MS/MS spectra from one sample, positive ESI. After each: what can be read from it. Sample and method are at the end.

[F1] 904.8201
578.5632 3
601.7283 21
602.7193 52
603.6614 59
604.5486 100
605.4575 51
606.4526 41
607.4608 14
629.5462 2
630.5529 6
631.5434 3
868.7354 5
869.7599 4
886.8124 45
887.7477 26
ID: Best ion formula, uncertain: C57H108NO6+. The selected precursor is its M+2 isotope peak. Eluted at 28.1 min.

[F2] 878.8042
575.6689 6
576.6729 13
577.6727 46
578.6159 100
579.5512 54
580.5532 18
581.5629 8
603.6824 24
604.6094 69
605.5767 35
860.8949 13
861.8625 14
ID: Best ion formula, uncertain: C55H106NO6+. The selected precursor is its M+2 isotope peak. Eluted at 28.1 min.

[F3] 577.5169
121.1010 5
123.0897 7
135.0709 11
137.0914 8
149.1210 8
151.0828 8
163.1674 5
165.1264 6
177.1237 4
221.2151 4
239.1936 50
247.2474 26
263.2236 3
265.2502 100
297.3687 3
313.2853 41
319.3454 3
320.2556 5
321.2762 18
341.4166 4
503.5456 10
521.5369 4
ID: Best ion formula, uncertain: C37H69O4+. A better scan would help confirm this. Eluted at 28.2 min.

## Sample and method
Species: Homo sapiens
Material: plasma
Extract: modified Folch chloroform/methanol
Method: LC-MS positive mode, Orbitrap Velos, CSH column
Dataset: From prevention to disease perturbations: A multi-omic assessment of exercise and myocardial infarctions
